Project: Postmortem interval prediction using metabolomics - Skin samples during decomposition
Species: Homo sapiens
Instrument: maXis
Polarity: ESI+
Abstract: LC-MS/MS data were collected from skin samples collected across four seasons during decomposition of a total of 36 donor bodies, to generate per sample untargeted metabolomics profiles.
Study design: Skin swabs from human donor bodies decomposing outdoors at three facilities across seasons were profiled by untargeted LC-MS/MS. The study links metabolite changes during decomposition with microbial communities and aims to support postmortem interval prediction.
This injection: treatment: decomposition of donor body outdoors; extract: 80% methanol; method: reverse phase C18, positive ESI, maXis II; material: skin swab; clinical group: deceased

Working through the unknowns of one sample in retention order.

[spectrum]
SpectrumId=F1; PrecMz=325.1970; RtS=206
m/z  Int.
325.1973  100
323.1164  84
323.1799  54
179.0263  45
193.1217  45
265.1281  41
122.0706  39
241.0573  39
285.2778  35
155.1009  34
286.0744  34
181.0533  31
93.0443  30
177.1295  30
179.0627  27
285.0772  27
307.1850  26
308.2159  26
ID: Precursor loses H2O to 307.1850. No formula scored well. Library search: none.

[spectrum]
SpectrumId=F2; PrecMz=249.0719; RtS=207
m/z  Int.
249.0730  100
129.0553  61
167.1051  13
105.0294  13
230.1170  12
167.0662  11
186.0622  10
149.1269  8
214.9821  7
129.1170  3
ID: Candidate ion formulas, none certain: C8H13N2O7+, score 0.11. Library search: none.

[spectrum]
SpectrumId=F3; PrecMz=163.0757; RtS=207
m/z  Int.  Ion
163.0740  100  precursor
105.0323  24  C7H5O+
131.0469  4
ID: Composition C10H11O2+; not identified further. Confidence 0.99.

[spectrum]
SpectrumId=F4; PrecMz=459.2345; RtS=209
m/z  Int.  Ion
233.0803  100  C13H13O4+
234.0938  11
235.0837  10  C9H15O7+
249.1461  9  C15H21O3+
234.0714  6
249.1181  5
457.1461  5
279.1407  5  C19H19O2+
425.1257  5
251.1564  4
399.0964  4
181.0539  4
95.0515  4
235.7570  4
301.0338  4
203.0771  3
183.0565  3
249.0942  3
ID: Tentative composition C26H35O7+. A better scan would help confirm this. Confidence 0.80.

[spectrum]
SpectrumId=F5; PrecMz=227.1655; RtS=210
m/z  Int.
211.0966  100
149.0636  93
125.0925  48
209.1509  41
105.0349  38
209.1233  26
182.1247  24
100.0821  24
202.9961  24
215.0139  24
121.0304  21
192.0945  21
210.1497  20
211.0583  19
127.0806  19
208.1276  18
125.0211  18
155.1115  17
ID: Tentative composition C13H23O3+. A better scan would help confirm this. Some main peaks are unassigned, so the spectrum may be mixed.

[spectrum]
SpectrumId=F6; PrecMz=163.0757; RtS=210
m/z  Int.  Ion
105.0333  100  C7H5O+
163.0747  87  precursor
101.0895  7
105.0028  3
ID: Likely formula C10H10O2 ([M+H]+, ion C10H11O2+). Confidence 0.78.
Chance of each structure for C10H10O2 [M+H]+: Allyl benzoate, C=CCOC(=O)c1ccccc1: 0.25; Benzoylacetone, CC(=O)CC(=O)c1ccccc1: 0.10; 1-(7-methoxycyclohepta-1,3,4,6-tetraen-1-yl)ethanone, COC1=CC=C=CC=C1C(C)=O: 0.09; not listed: 0.56

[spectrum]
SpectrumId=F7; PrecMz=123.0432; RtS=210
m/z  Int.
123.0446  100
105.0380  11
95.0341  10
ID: Tentative composition C7H7O2+. Possibly formed in the source.

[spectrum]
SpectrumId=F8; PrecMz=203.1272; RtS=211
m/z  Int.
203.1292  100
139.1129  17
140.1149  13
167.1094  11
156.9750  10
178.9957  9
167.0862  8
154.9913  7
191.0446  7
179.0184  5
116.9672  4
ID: Composition C10H19O4+; not identified further. A better scan would help confirm this.

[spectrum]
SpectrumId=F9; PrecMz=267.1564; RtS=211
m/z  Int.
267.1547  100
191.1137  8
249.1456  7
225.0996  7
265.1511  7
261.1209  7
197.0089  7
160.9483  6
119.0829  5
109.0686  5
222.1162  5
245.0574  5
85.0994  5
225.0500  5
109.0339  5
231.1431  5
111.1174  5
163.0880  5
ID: Precursor loses H2O to 249.1456. By mass alone: 111.1174 C8H15+, 85.0994 C6H13+. No formula scored well. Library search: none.

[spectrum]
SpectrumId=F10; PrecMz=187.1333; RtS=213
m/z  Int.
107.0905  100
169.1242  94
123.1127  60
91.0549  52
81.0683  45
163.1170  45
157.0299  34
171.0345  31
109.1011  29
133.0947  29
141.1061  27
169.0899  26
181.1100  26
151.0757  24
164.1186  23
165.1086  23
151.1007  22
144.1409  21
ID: Precursor loses H2O to 169.1242. By mass alone: 169.1242 C10H17O2+. No formula scored well. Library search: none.

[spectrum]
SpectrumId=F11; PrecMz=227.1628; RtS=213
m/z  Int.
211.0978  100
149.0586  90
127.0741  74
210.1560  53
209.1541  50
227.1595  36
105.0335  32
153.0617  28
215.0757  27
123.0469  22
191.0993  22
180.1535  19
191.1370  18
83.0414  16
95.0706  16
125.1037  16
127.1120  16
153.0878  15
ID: Tentative composition C13H23O3+. A better scan would help confirm this. Some main peaks are unassigned, so the spectrum may be mixed.

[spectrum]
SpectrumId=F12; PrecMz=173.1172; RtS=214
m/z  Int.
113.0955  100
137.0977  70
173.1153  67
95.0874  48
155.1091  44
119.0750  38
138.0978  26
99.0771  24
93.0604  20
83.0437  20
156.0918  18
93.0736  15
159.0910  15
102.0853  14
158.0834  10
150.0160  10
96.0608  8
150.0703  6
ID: Tentative composition C9H17O3+.

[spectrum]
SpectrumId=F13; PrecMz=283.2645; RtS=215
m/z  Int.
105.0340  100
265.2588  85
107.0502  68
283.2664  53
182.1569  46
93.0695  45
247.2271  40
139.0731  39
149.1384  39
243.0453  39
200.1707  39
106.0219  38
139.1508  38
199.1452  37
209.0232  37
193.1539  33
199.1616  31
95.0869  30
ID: Tentative composition C18H35O2+. A better scan would help confirm this. Some main peaks are unassigned, so the spectrum may be mixed.

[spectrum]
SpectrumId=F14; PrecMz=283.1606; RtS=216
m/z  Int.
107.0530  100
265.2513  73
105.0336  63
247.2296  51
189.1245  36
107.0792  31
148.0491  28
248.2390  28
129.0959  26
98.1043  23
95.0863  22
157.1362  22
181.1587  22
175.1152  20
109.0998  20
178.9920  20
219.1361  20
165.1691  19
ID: By mass alone: 95.0863 C7H11+. No formula scored well. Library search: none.

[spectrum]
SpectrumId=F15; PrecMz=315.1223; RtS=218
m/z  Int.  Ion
149.0582  100  C9H9O2+ (piece *CCOC(=O)c1ccccc1)
150.0633  18
105.0332  11  C7H5O+ benzoyl
149.0137  4
150.0455  3
ID: [M+H]+ of C18H18O5, probably Diethylene glycol dibenzoate, O=C(OCCOCCOC(=O)c1ccccc1)c1ccccc1. A better scan would help confirm this. Confidence 0.87.
Chance of each structure for C18H18O5 [M+H]+: Diethylene glycol dibenzoate, O=C(OCCOCCOC(=O)c1ccccc1)c1ccccc1: 0.87; not listed: 0.13

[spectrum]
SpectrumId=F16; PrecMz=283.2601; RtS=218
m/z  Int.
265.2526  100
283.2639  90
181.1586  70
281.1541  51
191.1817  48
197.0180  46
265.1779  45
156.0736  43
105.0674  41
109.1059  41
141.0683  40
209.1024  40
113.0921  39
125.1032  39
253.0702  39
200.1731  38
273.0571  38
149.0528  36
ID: Tentative composition C18H35O2+. A better scan would help confirm this. Some main peaks are unassigned, so the spectrum may be mixed.

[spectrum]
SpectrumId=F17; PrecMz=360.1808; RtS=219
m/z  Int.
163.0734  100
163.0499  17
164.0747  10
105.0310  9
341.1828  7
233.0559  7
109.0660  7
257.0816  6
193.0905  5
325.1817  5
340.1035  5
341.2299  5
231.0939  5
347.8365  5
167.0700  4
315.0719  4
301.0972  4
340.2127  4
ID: Tentative composition C20H26NO5+. A better scan would help confirm this. Some main peaks are unassigned, so the spectrum may be mixed.

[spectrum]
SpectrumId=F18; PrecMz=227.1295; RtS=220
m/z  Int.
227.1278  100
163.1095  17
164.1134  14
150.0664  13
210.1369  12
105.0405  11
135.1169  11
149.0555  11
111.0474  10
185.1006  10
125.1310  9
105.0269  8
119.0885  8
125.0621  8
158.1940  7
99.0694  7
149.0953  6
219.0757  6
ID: Tentative composition C12H19O4+. A better scan would help confirm this.

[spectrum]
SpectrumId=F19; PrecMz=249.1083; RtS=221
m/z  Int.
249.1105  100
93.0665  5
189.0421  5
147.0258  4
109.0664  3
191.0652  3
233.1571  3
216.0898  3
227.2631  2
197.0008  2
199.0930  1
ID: Tentative composition C12H18NaO4+. Another ion of the same compound would help confirm this.

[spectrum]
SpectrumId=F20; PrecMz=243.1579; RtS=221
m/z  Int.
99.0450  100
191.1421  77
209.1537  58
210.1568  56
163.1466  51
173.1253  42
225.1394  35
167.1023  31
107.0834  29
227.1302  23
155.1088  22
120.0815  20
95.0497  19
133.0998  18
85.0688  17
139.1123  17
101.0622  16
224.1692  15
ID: By mass alone: 120.0815 C8H10N+. Commonly read as 120.0815 (phenylalanine immonium), though other structures fit. Candidate ion formulas, none certain: C13H23O4+, score 0.40. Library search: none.

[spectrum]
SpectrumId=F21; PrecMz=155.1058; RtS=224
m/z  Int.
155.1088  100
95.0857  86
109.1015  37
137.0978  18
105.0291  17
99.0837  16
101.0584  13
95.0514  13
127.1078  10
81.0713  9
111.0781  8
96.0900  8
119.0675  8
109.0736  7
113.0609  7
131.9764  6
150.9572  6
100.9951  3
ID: Precursor loses CH2O2 to 109.1015, C2H4O2 to 95.0857. Candidate ion formulas, none certain: C9H15O2+, score 0.88. Assuming C9H15O2+: assigned ions: 137.0978 C9H13O+, 113.0609 C6H9O2+, 109.1015 C8H13+, 101.0584 C5H9O2+, 95.0857 C7H11+, 81.0713 C6H9+. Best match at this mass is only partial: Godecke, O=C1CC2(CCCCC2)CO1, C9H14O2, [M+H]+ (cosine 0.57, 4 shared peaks).

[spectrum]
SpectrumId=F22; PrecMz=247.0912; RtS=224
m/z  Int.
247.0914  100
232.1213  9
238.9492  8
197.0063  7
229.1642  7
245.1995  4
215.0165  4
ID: Tentative composition C12H16NaO4+. Another ion of the same compound would help confirm this.

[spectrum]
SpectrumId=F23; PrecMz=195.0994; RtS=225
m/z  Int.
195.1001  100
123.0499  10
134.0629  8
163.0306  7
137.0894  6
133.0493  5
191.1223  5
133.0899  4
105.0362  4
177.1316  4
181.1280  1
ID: Tentative composition C11H15O3+. A better scan would help confirm this.

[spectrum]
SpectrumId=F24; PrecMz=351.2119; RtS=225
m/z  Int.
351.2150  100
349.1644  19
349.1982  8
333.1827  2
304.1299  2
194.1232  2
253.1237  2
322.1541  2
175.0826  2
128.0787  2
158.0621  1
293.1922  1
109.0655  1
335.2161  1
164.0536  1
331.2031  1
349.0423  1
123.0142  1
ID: Tentative composition C18H32NaO5+. A better scan would help confirm this.

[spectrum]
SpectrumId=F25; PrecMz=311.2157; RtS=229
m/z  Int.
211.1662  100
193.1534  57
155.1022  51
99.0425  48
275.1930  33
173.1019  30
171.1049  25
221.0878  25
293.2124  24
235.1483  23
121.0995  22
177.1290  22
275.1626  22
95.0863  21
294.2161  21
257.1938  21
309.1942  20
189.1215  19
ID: By mass alone: 95.0863 C7H11+. No formula scored well. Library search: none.
